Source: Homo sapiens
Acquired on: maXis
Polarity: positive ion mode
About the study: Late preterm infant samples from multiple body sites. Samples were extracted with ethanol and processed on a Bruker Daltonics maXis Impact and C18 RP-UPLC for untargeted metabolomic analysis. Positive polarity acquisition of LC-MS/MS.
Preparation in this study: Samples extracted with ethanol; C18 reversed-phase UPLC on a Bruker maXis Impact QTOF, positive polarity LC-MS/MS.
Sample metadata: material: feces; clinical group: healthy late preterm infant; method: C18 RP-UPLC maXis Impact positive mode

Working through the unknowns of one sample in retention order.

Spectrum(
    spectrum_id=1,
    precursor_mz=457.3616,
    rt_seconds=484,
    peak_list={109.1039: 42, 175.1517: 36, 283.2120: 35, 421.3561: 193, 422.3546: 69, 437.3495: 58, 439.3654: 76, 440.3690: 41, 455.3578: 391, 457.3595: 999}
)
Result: Formula: undetermined. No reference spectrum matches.

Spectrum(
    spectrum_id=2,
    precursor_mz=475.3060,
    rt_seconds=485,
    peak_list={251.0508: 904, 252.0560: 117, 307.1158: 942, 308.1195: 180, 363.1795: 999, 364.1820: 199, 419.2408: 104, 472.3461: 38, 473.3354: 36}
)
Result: Losses from the precursor: C4H8 to 419.2408. Ion C28H44O4P+, likely [M+H]+ of C28H43O4P; structure open. Much of the strong signal is not assigned to this ion.

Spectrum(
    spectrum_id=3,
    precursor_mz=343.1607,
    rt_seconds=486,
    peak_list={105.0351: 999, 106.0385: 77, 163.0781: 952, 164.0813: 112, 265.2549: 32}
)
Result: Tentatively Di(propylene glycol) dibenzoate, CC(COCC(C)OC(=O)c1ccccc1)OC(=O)c1ccccc1 (C20H22O5, [M+H]+). Likely class: Benzene and substituted derivatives. Estimated probability 0.61.
Structure candidates for C20H22O5 [M+H]+, most likely first: Di(propylene glycol) dibenzoate, CC(COCC(C)OC(=O)c1ccccc1)OC(=O)c1ccccc1 (0.61); 2-(2-benzoyloxypropoxy)propyl benzoate, CC(COC(=O)c1ccccc1)OCC(C)OC(=O)c1ccccc1 (0.11); 3-(3-benzoyloxypropoxy)propyl benzoate, O=C(OCCCOCCCOC(=O)c1ccccc1)c1ccccc1 (0.10); 2-(1-benzoyloxypropan-2-yloxy)propyl benzoate, CC(COC(=O)c1ccccc1)OC(C)COC(=O)c1ccccc1 (0.09); something else (0.09)

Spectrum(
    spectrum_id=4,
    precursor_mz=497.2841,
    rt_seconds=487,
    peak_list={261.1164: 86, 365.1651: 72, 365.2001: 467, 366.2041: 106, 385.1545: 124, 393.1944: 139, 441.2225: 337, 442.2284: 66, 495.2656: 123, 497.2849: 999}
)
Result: Losses from the precursor: C4H8 to 441.2225. Ion C24H41N4O5S+, likely [M+H]+ of C24H40N4O5S; structure open. This scan alone may not settle the call. Estimated probability 0.73.
Structure candidates for C24H40N4O5S [M+H]+, most likely first: Cc1c(C)c(S(=O)(=O)NC(N)=NCCCC(N)C(=O)OC(C)(C)C)c(C)c2c1OC(C)(C)CC2 (0.35); Cc1c(C)c(S(=O)(=O)NC(N)=NCCCCNC(=O)OC(C)(C)C)c(C)c2c1OC(C)(C)CC2 (0.04); something else (0.61)

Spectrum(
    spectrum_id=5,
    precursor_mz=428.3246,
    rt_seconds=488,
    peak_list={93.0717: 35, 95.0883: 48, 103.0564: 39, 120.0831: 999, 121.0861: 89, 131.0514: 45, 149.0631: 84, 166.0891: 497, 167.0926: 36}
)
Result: A weak lead: FA 18:2 amide of phenylalanine, C27H41NO3, [M+H]+. Estimated probability 0.67.

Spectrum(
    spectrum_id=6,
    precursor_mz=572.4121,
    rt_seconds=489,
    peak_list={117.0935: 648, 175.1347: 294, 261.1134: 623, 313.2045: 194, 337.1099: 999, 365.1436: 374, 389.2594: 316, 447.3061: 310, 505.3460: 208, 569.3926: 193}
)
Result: Small ions: 117.0935 C6H13O2+. Formula: undetermined. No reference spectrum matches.

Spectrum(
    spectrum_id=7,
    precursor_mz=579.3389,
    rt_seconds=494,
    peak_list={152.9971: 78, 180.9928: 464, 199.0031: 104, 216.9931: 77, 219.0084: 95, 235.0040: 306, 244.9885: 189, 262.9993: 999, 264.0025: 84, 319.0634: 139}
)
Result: Tentative composition C28H52O10P+. This scan alone may not settle the call.

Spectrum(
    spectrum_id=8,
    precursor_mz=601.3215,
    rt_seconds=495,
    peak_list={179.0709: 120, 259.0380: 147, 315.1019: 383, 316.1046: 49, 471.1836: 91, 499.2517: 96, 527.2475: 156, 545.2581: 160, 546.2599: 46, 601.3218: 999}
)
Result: Losses from the precursor: C4H8 to 545.2581. Ion C28H51NaO10P+, likely [M+Na]+ of C28H51O10P; structure open. This scan alone may not settle the call. Estimated probability 0.73.

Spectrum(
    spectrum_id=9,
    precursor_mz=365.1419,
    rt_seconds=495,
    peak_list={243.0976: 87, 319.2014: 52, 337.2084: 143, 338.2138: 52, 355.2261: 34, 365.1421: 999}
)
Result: Tentative composition C20H22NaO5+. This scan alone may not settle the call.

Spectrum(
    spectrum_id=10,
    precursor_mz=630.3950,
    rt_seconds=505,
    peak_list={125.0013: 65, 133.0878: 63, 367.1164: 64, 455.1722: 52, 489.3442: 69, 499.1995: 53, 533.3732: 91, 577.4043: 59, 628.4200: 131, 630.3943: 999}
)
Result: Formula: undetermined. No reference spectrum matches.

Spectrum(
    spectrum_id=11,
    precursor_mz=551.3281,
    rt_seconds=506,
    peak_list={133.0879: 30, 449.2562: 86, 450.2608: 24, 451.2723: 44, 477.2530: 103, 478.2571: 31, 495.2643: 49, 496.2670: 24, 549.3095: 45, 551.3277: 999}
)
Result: Losses from the precursor: C4H8 to 495.2643. Tentative composition C33H44FN2O4+. This scan alone may not settle the call. Estimated probability 0.73.
Structure candidates for C33H43FN2O4 [M+H]+, most likely first: Cc1nc2c(cc(C3CCC(C)(C)CC3)n2C)c(-c2cc(F)c3c(c2C)CCCO3)c1C(OC(C)(C)C)C(=O)O (0.27); something else (0.73)

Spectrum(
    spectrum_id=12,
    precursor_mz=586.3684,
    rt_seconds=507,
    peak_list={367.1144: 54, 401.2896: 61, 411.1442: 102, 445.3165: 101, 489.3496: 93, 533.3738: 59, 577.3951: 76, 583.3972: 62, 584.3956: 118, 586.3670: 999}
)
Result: Formula: undetermined. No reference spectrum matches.

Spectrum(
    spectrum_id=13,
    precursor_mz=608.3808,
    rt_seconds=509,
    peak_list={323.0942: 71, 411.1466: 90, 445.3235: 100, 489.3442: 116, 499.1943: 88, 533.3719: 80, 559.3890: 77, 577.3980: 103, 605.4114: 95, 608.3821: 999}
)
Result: Formula: undetermined. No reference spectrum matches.

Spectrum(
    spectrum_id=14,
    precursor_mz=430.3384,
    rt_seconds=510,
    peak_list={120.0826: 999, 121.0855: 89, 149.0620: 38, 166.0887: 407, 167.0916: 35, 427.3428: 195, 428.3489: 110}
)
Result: Tentative composition C27H44NO3+. This scan alone may not settle the call. Estimated probability 0.74.

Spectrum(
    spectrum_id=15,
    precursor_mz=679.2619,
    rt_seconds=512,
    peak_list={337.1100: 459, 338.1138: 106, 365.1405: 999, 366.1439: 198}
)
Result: Candidate ion formulas, none certain: C33H43O15+ (90% of fragment height); C40H39O10+ (90% of fragment height). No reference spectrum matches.

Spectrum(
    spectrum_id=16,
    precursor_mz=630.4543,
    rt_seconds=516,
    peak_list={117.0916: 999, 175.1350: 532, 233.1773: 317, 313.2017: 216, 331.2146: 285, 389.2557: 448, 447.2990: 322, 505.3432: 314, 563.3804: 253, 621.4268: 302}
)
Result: Tentative composition C32H65NNaO9+. This ion alone may not settle the call. Estimated probability 0.58.

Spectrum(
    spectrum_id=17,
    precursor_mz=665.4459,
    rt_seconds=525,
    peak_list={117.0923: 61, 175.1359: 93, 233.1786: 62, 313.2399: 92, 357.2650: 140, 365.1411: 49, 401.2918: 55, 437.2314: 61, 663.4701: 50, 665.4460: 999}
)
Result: Candidate ion formulas, none certain: C34H66O10P+ (87% of fragment height). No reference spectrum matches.

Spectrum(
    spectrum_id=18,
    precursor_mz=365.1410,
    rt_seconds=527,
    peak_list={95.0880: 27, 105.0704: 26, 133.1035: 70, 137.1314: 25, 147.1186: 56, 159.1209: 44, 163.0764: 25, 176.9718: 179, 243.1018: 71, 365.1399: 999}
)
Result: Tentative composition C20H22NaO5+. This scan alone may not settle the call.

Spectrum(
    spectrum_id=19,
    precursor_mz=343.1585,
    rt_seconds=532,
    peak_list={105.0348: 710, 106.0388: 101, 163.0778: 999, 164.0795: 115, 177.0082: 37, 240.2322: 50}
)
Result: Tentatively Di(propylene glycol) dibenzoate, CC(COCC(C)OC(=O)c1ccccc1)OC(=O)c1ccccc1 (C20H22O5, [M+H]+). Estimated probability 0.61.
Structure candidates for C20H22O5 [M+H]+, most likely first: Di(propylene glycol) dibenzoate, CC(COCC(C)OC(=O)c1ccccc1)OC(=O)c1ccccc1 (0.61); 2-(2-benzoyloxypropoxy)propyl benzoate, CC(COC(=O)c1ccccc1)OCC(C)OC(=O)c1ccccc1 (0.11); 3-(3-benzoyloxypropoxy)propyl benzoate, O=C(OCCCOCCCOC(=O)c1ccccc1)c1ccccc1 (0.10); 2-(1-benzoyloxypropan-2-yloxy)propyl benzoate, CC(COC(=O)c1ccccc1)OC(C)COC(=O)c1ccccc1 (0.09); something else (0.09)

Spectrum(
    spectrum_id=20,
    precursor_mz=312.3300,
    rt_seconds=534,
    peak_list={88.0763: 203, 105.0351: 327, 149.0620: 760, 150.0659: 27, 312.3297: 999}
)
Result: Composition C20H42NO+; not identified further. This scan alone may not settle the call.

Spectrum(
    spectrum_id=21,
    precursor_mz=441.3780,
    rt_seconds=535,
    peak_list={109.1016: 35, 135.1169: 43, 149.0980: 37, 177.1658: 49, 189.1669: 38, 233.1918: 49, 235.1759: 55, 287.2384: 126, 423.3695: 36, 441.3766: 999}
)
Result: Losses from the precursor: H2O to 423.3695. Tentatively 11-oxo-alpha-amyrin, CC1CCC2(C)CCC3(C)C(=CC(=O)C4C5(C)CCC(O)C(C)(C)C5CCC43C)C2C1C or a related isomer (C30H48O2, [M+H]+). Estimated probability 0.61.
Structure candidates for C30H48O2 [M+H]+, most likely first: 11-oxo-alpha-amyrin, CC1CCC2(C)CCC3(C)C(=CC(=O)C4C5(C)CCC(O)C(C)(C)C5CCC43C)C2C1C (0.23); 11-oxo-beta-amyrin, CC1(C)CCC2(C)CCC3(C)C(=CC(=O)C4C5(C)CCC(O)C(C)(C)C5CCC43C)C2C1 (0.14); something else (0.63)

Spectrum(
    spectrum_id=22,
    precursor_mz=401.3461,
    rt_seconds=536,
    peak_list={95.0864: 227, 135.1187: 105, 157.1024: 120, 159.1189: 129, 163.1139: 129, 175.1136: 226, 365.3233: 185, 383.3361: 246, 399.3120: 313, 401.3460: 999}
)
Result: Losses from the precursor: H2O to 383.3361, 2 H2O to 365.3233. Ion C27H45O2+, likely [M+H]+ of C27H44O2; structure open. Likely class: Steroids and steroid derivatives. This scan alone may not settle the call. Estimated probability 0.80.
Structure candidates for C27H44O2 [M+H]+, most likely first: 7-Oxocholesterol, CC(C)CCCC(C)C1CCC2C3C(=O)C=C4CC(O)CCC4(C)C3CCC12C (0.30); CC(C)CCCC(C)C1CC(O)C2C3CC=C4CC(=O)CCC4(C)C3CCC12C (0.07); CC(C)CCCC(C)C1CCC2C3C(=O)C=C4CCCC(O)C4(C)C3CCC12C (0.06); CC(C)CCCC(C)C1CCC2C3CC=C4CC(O)CC(=O)C4(C)C3CCC12C (0.04); CC(C)CCCC(C)C1CCC2C3C(C=O)=C4CC(O)CCC4(C)C3CCC12C (0.04); something else (0.49)

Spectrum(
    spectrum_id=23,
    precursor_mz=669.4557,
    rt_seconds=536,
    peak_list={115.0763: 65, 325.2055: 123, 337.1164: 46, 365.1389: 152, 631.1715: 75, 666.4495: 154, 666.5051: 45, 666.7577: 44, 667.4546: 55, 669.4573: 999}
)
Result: Tentative composition C35H67NaO8P+. This ion alone may not settle the call.

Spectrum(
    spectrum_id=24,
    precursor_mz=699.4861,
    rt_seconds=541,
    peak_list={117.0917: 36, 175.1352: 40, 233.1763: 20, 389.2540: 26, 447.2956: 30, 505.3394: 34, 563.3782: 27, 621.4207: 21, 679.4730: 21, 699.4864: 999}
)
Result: A weak lead: PC 30:4, C38H68NO8P, [M+H]+. What was isolated is the M+1 isotope of that ion. Estimated probability 0.52.

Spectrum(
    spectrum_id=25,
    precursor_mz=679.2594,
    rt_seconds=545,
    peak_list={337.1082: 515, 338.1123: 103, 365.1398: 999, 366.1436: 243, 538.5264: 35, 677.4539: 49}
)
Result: Candidate ion formulas, none certain: C40H39O10+ (82% of fragment height). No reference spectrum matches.

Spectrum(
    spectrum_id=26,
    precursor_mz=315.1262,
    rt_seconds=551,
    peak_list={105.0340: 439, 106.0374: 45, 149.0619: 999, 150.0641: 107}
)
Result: Likely Diethylene glycol dibenzoate, O=C(OCCOCCOC(=O)c1ccccc1)c1ccccc1 or a close isomer (C18H18O5, [M+H]+). Estimated probability 0.89.
Structure candidates for C18H18O5 [M+H]+, most likely first: Diethylene glycol dibenzoate, O=C(OCCOCCOC(=O)c1ccccc1)c1ccccc1 (0.42); something else (0.58)

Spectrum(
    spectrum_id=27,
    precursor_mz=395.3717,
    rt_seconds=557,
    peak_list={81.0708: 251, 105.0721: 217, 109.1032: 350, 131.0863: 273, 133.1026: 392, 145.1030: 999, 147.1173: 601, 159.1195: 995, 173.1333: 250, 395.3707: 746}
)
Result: Tentative composition C29H47+. Likely class: Steroids and steroid derivatives. Estimated probability 0.88.
Structure candidates, most likely first: Ikshusterol, CCC(CCC(C)C1CCC2C3C(O)C=C4CC(O)CCC4(C)C3CCC12C)C(C)C as [M+H-2H2O]+ (0.19); Stigmast-4-ene-3,6-diol, CCC(CCC(C)C1CCC2C3CC(O)C4=CC(O)CCC4(C)C3CCC12C)C(C)C as [M+H-2H2O]+ (0.04); CCC(CCC(C)C1CCC2C3C=CC4=CC=CCC4(C)C3CCC12C)C(C)C as [M+H]+ (0.04); something else (0.73)

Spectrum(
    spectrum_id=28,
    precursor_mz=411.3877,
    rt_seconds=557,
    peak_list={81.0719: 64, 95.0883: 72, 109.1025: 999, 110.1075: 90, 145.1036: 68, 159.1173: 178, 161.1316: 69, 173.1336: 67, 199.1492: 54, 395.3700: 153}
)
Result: Ion C26H51O3+, likely [M+H]+ of C26H50O3; structure open. This scan alone may not settle the call. Estimated probability 0.87.

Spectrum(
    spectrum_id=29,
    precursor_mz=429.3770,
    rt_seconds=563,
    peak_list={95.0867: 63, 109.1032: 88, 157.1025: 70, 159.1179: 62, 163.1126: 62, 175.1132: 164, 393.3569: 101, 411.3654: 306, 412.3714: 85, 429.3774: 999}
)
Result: Losses from the precursor: H2O to 411.3654, 2 H2O to 393.3569. Tentatively CCC(CCC(C)C1CCC2C3C(=O)C=C4CC(O)CCC4(C)C3CCC12C)C(C)C or a related isomer (C29H48O2, [M+H]+). Estimated probability 0.51.
Structure candidates for C29H48O2 [M+H]+, most likely first: CCC(CCC(C)C1CCC2C3C(=O)C=C4CC(O)CCC4(C)C3CCC12C)C(C)C (0.35); CCC(CCC(C)C1CCC2C3C(C=O)=C4CC(O)CCC4(C)C3CCC12C)C(C)C (0.07); Stigmastane-3,6-dione, CCC(CCC(C)C1CCC2C3CC(=O)C4CC(=O)CCC4(C)C3CCC12C)C(C)C (0.05); something else (0.53)

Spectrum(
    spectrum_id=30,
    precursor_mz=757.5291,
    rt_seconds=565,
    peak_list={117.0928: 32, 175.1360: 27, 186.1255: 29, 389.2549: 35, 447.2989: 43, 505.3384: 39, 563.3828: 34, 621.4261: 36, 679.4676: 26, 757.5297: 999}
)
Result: Tentative composition C42H75N2NaO6P+. This ion alone may not settle the call. Estimated probability 0.87.

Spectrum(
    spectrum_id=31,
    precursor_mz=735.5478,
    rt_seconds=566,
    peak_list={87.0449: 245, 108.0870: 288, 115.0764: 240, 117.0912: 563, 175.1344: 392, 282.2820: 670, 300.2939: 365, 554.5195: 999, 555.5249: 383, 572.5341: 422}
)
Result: Tentative composition C42H76N2O6P+. This scan alone may not settle the call. Estimated probability 0.83.

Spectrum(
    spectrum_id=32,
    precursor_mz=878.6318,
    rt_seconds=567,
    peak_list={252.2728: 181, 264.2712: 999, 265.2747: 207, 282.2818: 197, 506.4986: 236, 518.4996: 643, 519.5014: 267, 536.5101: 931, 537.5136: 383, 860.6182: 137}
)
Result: Losses from the precursor: H2O to 860.6182. A weak lead: Hex2Cer 34:1;O3, C46H87NO14, [M+H]+. Estimated probability 0.89.

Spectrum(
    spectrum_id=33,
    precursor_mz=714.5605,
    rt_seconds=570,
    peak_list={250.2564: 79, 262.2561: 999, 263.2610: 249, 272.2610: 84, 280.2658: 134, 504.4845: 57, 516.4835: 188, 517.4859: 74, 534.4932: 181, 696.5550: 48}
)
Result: Losses from the precursor: C6H12O6 to 534.4932. A weak lead: HexCer 34:2;O3, C40H75NO9, [M+H]+. Estimated probability 0.52.

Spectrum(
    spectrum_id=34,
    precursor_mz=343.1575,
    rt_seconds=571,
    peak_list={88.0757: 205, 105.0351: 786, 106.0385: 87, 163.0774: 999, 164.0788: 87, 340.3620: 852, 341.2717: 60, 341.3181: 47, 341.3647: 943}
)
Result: Di(propylene glycol) dibenzoate, CC(COCC(C)OC(=O)c1ccccc1)OC(=O)c1ccccc1 or a close isomer (C20H22O5, [M+H]+). Much of the strong signal is not assigned to this ion.
